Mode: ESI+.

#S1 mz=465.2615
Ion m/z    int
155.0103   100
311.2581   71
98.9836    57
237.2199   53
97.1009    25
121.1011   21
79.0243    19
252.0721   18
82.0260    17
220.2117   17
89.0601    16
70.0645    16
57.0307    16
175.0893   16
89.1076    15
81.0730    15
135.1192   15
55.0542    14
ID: Small ions: 121.1011 C9H13+, 97.1009 C7H13+, 89.1076 C4H13N2+, 89.0601 C4H9O2+, 70.0645 C4H8N+, 55.0542 C4H7+. Elutes at 970 s.

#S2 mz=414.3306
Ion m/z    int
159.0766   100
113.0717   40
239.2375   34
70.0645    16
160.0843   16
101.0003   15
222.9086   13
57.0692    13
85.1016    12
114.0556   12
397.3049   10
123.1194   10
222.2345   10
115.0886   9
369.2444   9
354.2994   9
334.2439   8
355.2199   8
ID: Likely formula C22H43N3O4 ([M+H]+, ion C22H44N3O4+). (p = 0.79). Elutes at 1015 s.
Annotated peaks: 397.3049 = C22H41N2O4+ loss of NH3 | 354.2994 = C21H40NO3+ loss of CH4N2O | 239.2375 = C16H31O+ loss of C6H13N3O3 | 159.0766 = C6H11N2O3+ | 114.0556 = C5H8NO2+ | 113.0717 = C5H9N2O+ | 85.1016 = C6H13+ | 70.0645 = C4H8N+ | 57.0692 = C4H9+

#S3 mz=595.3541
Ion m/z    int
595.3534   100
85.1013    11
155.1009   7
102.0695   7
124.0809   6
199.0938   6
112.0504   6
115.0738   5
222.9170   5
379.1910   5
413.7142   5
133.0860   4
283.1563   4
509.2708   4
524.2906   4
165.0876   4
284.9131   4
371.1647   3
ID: Small ions: 112.0504 C4H6N3O+, 85.1013 C6H13+. Elutes at 1030 s.

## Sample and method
Source: Pseudomonas aeruginosa
MS platform: timsTOF Pro
Sample: strain: isolate MHH17767; method: reversed-phase C18 LC-MS, ESI positive, timsTOF Pro; extract: methanol; medium: LB medium; time: grown to OD600 about 2; material: bacterial cell pellet
Project: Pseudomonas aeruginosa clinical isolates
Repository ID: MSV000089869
